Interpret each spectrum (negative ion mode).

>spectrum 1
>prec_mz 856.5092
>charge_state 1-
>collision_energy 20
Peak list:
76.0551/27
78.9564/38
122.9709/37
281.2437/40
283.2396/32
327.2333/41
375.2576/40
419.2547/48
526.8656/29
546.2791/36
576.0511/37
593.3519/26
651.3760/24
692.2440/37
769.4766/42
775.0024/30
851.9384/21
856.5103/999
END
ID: Ion formula C46H76NNaO10P-; adduct and structure open. Another ion of the same compound would help confirm this. Elutes at 453 s.

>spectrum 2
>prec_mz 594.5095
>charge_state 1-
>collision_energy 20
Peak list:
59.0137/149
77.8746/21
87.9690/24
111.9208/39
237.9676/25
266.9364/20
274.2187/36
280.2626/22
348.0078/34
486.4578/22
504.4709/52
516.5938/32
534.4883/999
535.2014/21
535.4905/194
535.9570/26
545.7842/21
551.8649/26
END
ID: A weak lead: Cer 34:2;O2, C34H65NO3, [M+CH3COO]-. This scan alone may not settle the call. Confidence 0.51. Elutes at 453 s.
Annotated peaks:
- 534.4883 C34H64NO3- (loss of C2H4O2)
- 59.0137 C2H3O2-

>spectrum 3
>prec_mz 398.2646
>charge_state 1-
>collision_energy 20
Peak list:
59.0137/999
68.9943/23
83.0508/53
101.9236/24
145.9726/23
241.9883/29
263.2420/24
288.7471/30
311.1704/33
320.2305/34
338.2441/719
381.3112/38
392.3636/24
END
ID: Losses from the precursor: C2H4O2 to 338.2441. Fragments with one fitting formula: 59.0137 C2H3O2-. Tentative formulas, best first: C20H36N3O5- 0.42. Elutes at 454 s.

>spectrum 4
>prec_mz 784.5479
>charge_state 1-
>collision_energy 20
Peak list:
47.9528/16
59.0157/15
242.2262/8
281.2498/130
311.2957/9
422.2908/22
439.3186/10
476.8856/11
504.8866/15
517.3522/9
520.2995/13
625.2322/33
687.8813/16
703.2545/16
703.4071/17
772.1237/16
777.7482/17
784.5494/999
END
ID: Tentative composition C43H79NO9P-. Elutes at 454 s.

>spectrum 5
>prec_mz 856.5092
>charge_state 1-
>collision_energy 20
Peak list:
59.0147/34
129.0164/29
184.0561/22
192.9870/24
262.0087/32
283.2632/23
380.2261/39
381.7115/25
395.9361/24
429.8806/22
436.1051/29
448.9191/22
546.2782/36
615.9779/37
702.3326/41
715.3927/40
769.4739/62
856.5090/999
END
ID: Ion formula C46H76NNaO10P-; adduct and structure open. Another ion of the same compound would help confirm this. Elutes at 457 s.

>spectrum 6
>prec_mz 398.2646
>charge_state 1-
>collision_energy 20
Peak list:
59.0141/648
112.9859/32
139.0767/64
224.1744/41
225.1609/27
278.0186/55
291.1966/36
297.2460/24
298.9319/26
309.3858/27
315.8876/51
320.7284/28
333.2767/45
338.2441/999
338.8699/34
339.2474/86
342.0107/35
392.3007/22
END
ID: Tentative composition C20H36N3O5-. Confidence 0.89. Elutes at 458 s.
Annotated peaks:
- 338.2441 C18H32N3O3- (loss of C2H4O2)
- 139.0767 C8H11O2-
- 59.0141 C2H3O2-

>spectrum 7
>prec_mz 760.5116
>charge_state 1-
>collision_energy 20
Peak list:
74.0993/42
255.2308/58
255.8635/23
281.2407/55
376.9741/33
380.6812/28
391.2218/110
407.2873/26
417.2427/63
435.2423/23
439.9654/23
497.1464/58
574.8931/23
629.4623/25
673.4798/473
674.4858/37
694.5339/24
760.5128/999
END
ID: Likely formula C40H76NO10P ([M-H]-, ion C40H75NO10P-). Confidence 0.85. Elutes at 459 s.
Annotated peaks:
- 760.5128 precursor
- 673.4798 C37H70O8P- (loss of C3H5NO2)
- 417.2427 C28H33O3-

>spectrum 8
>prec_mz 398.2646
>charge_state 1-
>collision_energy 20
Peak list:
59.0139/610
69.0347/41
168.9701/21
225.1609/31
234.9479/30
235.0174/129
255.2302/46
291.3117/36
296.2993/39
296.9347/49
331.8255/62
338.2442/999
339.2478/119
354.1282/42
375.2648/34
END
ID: Losses from the precursor: C2H4O2 to 338.2442. Fragments with one fitting formula: 59.0139 C2H3O2-. Tentative formulas, best first: C20H36N3O5- 0.50. Elutes at 462 s.

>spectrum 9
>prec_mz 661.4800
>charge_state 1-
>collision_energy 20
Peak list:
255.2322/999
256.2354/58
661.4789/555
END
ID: [M-H]- of C36H71O8P; a weak lead is CCCCCCCCCCCCCCCC(=O)OCC(COP(=O)(O)OC)OC(=O)CCCCCCCCCCCCCCC or something close to it. Confidence 0.50. Elutes at 463 s.
Annotated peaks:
- 661.4789 precursor
- 255.2322 C16H31O2-
Candidates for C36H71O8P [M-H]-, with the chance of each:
- CCCCCCCCCCCCCCCC(=O)OCC(COP(=O)(O)OC)OC(=O)CCCCCCCCCCCCCCC 50%
- CCCCCCCCCCCCCCCCCC(=O)OC(COC(=O)CCCCCCCCCCCCC)COP(=O)(O)OC 6%
- CCCCCCCCCCCCCCCCC(=O)OC(COC(=O)CCCCCCCCCCCCCC)COP(=O)(O)OC 6%
- something else 38%

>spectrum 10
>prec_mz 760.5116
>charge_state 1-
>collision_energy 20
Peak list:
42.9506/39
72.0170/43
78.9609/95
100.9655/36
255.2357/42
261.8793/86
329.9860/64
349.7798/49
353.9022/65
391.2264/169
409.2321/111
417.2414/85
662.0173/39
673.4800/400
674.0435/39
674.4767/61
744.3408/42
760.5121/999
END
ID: Likely formula C40H76NO10P ([M-H]-, ion C40H75NO10P-). Class: Glycerophospholipids. Confidence 0.96. Elutes at 463 s.
Annotated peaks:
- 760.5121 precursor
- 674.4767 C36H69NO8P- (loss of C4H6O2)
- 673.4800 C37H70O8P- (loss of C3H5NO2)

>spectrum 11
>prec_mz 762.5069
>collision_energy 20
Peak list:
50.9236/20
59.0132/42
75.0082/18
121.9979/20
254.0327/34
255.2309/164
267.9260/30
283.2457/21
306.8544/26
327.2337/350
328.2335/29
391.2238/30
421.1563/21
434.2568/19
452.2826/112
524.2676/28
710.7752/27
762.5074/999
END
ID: Probably PE 38:6, C43H74NO8P, as [M-H]-. Confidence 0.75. Elutes at 464 s.
Annotated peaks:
- 762.5074 precursor
- 391.2238 C19H36O6P-
- 327.2337 C22H31O2-
- 75.0082 C2H3O3-
- 59.0132 C2H3O2-

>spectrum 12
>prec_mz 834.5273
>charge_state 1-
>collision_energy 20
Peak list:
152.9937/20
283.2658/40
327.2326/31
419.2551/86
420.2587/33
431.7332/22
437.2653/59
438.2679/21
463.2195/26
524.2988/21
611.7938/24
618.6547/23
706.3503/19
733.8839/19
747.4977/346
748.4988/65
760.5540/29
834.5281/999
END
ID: Ion formula C46H77NO10P-; adduct and structure open. Elutes at 464 s.

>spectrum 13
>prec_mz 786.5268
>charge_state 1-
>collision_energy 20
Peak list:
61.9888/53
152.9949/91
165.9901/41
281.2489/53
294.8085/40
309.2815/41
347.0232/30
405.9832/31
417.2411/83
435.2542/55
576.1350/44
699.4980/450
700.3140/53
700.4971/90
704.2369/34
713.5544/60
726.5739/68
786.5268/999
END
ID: Ion formula C42H77NO10P-; adduct and structure open. Elutes at 466 s.

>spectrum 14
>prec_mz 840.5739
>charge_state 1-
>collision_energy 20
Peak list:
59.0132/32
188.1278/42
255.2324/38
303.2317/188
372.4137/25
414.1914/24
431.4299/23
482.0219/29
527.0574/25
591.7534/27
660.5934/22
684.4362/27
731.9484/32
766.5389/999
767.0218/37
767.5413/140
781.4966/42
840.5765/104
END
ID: Ion formula C46H83NO10P-; adduct and structure open. Confidence 1.00. Elutes at 467 s.
Annotated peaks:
- 840.5765 precursor
- 766.5389 C43H77NO8P- (loss of C3H6O2)
- 303.2317 C20H31O2-
- 188.1278 C9H18NO3-

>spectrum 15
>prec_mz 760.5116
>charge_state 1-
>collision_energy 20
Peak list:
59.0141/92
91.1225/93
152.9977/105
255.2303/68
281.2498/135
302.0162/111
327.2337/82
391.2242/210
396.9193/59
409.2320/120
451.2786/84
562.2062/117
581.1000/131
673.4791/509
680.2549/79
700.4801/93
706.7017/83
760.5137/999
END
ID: Likely formula C40H76NO10P ([M-H]-, ion C40H75NO10P-). Elutes at 467 s.

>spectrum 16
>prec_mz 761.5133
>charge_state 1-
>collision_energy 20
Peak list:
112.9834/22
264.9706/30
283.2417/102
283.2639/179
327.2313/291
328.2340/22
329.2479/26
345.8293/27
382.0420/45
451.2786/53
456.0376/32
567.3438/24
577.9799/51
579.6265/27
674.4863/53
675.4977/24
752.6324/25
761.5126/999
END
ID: Likely formula C44H75O8P ([M-H]-, ion C44H74O8P-). Class: Glycerophospholipids. This scan alone may not settle the call. Confidence 0.72. Elutes at 470 s.
Annotated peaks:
- 761.5126 precursor
- 567.3438 C31H52O7P-
- 329.2479 C22H33O2-
- 283.2639 C18H35O2-
- 283.2417 C21H31-
Candidates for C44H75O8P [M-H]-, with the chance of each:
- CCC=CCC=CCC=CCC=CCC=CCC=CCCC(=O)OC(COC(=O)CCCCCCCCCCCCCCCC)COP(=O)(O)OCC 11%
- CCC=CCC=CCC=CCC=CCC=CCC=CCCC(=O)OC(COC(=O)CCCCCCCCCCCCCCCCC)COP(=O)(O)OC 9%
- CCC=CCC=CCC=CCC=CCC=CCC=CCCC(=O)OC(COC(=O)CCCCCCCCCCCCCCC)COP(=O)(O)OCCC 8%
- something else 72%

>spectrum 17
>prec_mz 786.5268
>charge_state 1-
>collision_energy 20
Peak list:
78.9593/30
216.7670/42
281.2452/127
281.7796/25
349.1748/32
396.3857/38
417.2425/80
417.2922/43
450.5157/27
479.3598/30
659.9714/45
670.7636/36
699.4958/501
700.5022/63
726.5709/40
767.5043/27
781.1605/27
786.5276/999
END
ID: Probably PS 36:2, C42H78NO10P, as [M-H]-. Confidence 0.75. Elutes at 470 s.
Annotated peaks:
- 786.5276 precursor
- 699.4958 C39H72O8P- (loss of C3H5NO2)
- 417.2425 C28H33O3-
- 78.9593 O3P-

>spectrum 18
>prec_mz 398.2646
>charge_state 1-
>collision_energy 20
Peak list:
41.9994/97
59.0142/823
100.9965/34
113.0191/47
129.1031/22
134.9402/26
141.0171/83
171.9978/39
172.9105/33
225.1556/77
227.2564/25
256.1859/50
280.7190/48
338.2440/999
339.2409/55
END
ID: Losses from the precursor: C2H4O2 to 338.2440. Fragments with one fitting formula: 59.0142 C2H3O2-. Tentative formulas, best first: C20H36N3O5- 0.31. Elutes at 471 s.

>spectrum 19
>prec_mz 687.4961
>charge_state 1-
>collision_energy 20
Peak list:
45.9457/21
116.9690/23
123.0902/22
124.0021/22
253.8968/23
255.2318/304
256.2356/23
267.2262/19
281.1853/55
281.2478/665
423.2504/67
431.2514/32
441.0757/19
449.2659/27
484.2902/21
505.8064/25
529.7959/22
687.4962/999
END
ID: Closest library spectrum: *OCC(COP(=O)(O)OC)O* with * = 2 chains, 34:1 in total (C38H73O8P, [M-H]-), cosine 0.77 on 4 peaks; too weak to name it. Elutes at 471 s.

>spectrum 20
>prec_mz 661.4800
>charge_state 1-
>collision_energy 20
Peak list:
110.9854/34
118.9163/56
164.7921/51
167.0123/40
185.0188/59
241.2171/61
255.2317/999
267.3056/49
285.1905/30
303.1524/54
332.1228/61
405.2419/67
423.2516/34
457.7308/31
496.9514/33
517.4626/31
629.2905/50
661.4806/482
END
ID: [M-H]- of C36H71O8P; probably CCCCCCCCCCCCCCCC(=O)OCC(COP(=O)(O)OC)OC(=O)CCCCCCCCCCCCCCC or a near isomer. Class: Glycerophospholipids. Confidence 0.75. Elutes at 471 s.
Annotated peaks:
- 661.4806 precursor
- 405.2419 C20H38O6P-
- 267.3056 C19H39-
- 255.2317 C16H31O2-
- 241.2171 C15H29O2-
Candidates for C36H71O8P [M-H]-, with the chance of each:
- CCCCCCCCCCCCCCCC(=O)OCC(COP(=O)(O)OC)OC(=O)CCCCCCCCCCCCCCC 43%
- CCCCCCCCCCCCCCCCC(=O)OC(COC(=O)CCCCCCCCCCCCCC)COP(=O)(O)OC 10%
- CCCCCCCCCCCCCCCC(=O)OC(COC(=O)CCCCCCCCCCCCCC)COP(=O)(O)OCC 3%
- something else 44%

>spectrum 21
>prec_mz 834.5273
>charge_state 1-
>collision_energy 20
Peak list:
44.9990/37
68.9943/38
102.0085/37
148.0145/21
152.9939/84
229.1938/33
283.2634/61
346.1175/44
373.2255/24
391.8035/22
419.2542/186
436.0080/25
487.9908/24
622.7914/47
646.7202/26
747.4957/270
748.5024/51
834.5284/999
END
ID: Probably PS 40:6, C46H78NO10P, as [M-H]-. Confidence 0.82. Elutes at 472 s.
Annotated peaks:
- 834.5284 precursor
- 747.4957 C43H72O8P- (loss of C3H5NO2)
- 419.2542 C21H40O6P-
- 346.1175 C15H23O7P-•
- 283.2634 C18H35O2-
- 44.9990 CHO2-

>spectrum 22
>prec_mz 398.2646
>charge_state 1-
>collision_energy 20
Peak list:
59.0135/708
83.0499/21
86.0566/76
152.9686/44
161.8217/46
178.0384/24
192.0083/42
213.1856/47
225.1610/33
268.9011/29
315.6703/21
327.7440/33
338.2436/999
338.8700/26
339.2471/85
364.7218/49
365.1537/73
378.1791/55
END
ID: Tentative composition C20H36N3O5-. Confidence 0.89. Elutes at 474 s.
Annotated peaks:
- 338.2436 C18H32N3O3- (loss of C2H4O2)
- 213.1856 C13H25O2-
- 59.0135 C2H3O2-

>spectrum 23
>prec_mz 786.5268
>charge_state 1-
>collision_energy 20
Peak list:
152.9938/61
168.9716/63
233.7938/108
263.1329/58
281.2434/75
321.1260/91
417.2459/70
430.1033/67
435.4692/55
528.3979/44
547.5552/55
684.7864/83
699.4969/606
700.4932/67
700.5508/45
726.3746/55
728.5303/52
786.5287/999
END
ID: Likely formula C42H78NO10P ([M-H]-, ion C42H77NO10P-). Class: Glycerophospholipids. Confidence 0.90. Elutes at 475 s.
Annotated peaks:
- 786.5287 precursor
- 700.4932 C38H71NO8P- (loss of C4H6O2)
- 699.4969 C39H72O8P- (loss of C3H5NO2)
- 417.2459 C31H31N-•
- 321.1260 C17H22O4P-

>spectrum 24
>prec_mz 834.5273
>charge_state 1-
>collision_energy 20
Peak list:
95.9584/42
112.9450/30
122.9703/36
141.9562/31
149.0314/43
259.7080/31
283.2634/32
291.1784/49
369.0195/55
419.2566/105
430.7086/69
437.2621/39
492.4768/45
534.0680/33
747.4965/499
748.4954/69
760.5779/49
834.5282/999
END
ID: Probably PS 40:6, C46H78NO10P, as [M-H]-. Confidence 0.77. Elutes at 476 s.
Annotated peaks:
- 834.5282 precursor
- 747.4965 C43H72O8P- (loss of C3H5NO2)
- 492.4768 C32H62NO2-
- 283.2634 C18H35O2-

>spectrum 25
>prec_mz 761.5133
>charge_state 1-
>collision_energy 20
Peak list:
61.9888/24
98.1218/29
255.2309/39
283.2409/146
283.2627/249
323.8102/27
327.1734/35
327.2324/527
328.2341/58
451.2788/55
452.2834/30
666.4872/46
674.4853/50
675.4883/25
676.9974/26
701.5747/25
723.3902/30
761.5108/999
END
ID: Likely formula C44H75O8P ([M-H]-, ion C44H74O8P-). Confidence 0.77. Elutes at 478 s.
Annotated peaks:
- 761.5108 precursor
- 327.2324 C22H31O2-
- 283.2627 C18H35O2-
Candidates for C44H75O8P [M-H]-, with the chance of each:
- CCC=CCC=CCC=CCC=CCC=CCC=CCCC(=O)OC(COC(=O)CCCCCCCCCCCCCCCC)COP(=O)(O)OCC 16%
- CCC=CCC=CCC=CCC=CCC=CCC=CCCC(=O)OC(COC(=O)CCCCCCCCCCCCCCCCC)COP(=O)(O)OC 12%
- CCC=CCC=CCC=CCC=CCC=CCC=CCCC(=O)OC(COC(=O)CCCCCCCCCCCCCCC)COP(=O)(O)OCCC 12%
- something else 60%

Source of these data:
Study organism: Mesocricetus auratus
Acquired on: Agilent 6545 QTOF
Preparation in this study: Right brain hemisphere snap-frozen, lipids extracted at CEMBIO; reversed-phase UHPLC (Poroshell 120 EC-C18) with Agilent 6545 QTOF-MS, positive and negative ESI, iterative MS/MS.
Study design: Untargeted lipidomics of Syrian hamster brain across hibernation stages: torpor, arousal and euthermic control. The study uses iterative MS/MS to annotate brain lipids and re-identify a methylated lysophosphatidic acid that increases in torpor.
This injection: chromatography: Reversed phase; Agilent InfinityLab Poroshell 120 EC-C18 (100 x 3mm,2.7um); material: Brain
Study: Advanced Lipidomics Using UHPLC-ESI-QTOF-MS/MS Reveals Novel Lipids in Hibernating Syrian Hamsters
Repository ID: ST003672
